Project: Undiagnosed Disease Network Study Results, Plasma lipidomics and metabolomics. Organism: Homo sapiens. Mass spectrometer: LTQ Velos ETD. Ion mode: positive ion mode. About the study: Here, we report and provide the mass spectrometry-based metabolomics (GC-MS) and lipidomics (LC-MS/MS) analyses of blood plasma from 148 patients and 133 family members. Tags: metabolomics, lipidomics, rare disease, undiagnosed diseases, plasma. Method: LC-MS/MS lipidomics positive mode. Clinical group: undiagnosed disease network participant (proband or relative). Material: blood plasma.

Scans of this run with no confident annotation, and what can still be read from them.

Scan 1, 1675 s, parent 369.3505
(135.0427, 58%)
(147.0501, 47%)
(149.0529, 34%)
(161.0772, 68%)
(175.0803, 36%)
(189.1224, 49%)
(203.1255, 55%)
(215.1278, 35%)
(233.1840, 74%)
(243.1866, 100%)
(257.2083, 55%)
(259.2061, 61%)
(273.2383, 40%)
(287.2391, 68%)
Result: Tentative composition C27H45+. This scan alone may not settle the call. Some main peaks are unassigned, so the spectrum may be mixed.

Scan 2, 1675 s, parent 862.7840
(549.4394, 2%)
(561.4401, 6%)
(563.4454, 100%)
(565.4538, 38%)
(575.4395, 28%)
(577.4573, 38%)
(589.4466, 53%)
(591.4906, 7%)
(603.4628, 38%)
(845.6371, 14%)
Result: Composition C54H104NO6+; not identified further. This scan alone may not settle the call. Some main peaks are unassigned, so the spectrum may be mixed.

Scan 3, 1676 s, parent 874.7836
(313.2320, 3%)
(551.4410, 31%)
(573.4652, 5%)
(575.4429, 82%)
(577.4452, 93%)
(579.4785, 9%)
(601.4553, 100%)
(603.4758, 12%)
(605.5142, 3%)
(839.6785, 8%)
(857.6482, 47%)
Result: Composition C55H104NO6+; not identified further. This scan alone may not settle the call. Some main peaks are unassigned, so the spectrum may be mixed.

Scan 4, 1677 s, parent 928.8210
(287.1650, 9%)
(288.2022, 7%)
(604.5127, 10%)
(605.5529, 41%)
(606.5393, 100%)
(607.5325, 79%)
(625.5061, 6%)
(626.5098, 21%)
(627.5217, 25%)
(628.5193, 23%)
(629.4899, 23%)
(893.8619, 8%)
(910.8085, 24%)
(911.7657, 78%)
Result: Composition C59H108NO6+; not identified further. What was isolated is the M+2 isotope of that ion.

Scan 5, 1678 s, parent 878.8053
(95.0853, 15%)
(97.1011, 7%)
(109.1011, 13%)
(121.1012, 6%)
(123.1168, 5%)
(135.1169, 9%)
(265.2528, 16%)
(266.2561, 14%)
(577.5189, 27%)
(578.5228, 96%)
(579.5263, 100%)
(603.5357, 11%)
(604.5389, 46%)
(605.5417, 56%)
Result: Tentative composition C55H106NO6+. What was isolated is the M+2 isotope of that ion.

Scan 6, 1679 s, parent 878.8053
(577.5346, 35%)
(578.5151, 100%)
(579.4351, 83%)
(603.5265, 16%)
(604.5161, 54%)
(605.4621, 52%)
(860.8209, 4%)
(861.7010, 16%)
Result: Tentative composition C55H106NO6+. What was isolated is the M+2 isotope of that ion.

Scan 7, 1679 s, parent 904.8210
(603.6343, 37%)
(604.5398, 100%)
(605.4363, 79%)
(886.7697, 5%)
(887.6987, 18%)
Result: Tentative composition C57H108NO6+. What was isolated is the M+2 isotope of that ion.

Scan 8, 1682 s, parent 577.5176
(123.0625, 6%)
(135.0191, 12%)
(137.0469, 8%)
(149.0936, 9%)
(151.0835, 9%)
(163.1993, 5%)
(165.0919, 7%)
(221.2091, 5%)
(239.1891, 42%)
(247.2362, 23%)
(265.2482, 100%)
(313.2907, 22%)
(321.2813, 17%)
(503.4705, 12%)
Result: Tentative composition C37H69O4+. This scan alone may not settle the call. Some main peaks are unassigned, so the spectrum may be mixed.
